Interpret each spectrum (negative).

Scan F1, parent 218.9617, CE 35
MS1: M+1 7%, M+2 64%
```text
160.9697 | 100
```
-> Best ion formula, uncertain: C8H5Cl2O3-. This scan alone may not settle the call. Some main peaks are unassigned, so the spectrum may be mixed. RT 1411 s.

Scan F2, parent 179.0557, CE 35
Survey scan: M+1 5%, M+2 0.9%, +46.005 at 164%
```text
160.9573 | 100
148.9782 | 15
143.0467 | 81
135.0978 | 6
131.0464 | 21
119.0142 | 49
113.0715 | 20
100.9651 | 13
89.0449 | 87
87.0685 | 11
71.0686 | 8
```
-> Best ion formula, uncertain: C6H11O6-. Another ion of the same compound would help confirm this. Some main peaks are unassigned, so the spectrum may be mixed. RT 1403 s.

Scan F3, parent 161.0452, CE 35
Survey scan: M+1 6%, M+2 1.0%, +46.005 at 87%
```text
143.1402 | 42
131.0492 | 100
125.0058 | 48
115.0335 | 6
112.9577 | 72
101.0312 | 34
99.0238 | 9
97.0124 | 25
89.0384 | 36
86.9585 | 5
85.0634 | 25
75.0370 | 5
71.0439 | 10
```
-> Best ion formula, uncertain: C6H9O5-. This scan alone may not settle the call. Some main peaks are unassigned, so the spectrum may be mixed. RT 1407 s.

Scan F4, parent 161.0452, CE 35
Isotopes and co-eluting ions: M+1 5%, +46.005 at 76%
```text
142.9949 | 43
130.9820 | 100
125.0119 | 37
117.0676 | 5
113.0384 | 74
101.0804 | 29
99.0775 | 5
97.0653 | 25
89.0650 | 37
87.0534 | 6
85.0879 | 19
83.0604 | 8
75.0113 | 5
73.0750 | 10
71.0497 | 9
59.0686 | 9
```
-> Best ion formula, uncertain: C6H9O5-. This scan alone may not settle the call. Some main peaks are unassigned, so the spectrum may be mixed. RT 1413 s.

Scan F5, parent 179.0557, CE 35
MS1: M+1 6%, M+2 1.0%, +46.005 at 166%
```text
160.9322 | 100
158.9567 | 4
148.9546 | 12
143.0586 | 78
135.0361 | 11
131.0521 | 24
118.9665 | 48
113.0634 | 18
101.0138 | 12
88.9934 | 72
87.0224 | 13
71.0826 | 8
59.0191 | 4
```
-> Best ion formula, uncertain: C6H11O6-. Another ion of the same compound would help confirm this. Some main peaks are unassigned, so the spectrum may be mixed. RT 1406 s.

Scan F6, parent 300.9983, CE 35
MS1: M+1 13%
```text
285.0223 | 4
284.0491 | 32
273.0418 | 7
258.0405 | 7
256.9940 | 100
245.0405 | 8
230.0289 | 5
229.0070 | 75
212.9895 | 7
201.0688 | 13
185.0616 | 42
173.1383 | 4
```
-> Best ion formula, uncertain: C14H5O8-. This scan alone may not settle the call. Some main peaks are unassigned, so the spectrum may be mixed. RT 1402 s.

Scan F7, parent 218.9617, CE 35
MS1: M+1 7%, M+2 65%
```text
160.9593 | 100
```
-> Composition C8H5Cl2O3-; not identified further. Some main peaks are unassigned, so the spectrum may be mixed. RT 1402 s.

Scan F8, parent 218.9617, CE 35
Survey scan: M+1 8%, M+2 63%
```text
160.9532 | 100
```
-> Composition C8H5Cl2O3-; not identified further. Some main peaks are unassigned, so the spectrum may be mixed. RT 1407 s.

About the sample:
Listed for the study as a whole: Jatropha curcas, blank sample
Acquired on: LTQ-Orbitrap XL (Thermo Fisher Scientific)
This injection: tissue: fruit; dev stage: stage 3; organism: Jatropha curcas; isolate: KDRI2022_SE15_JC0003
Data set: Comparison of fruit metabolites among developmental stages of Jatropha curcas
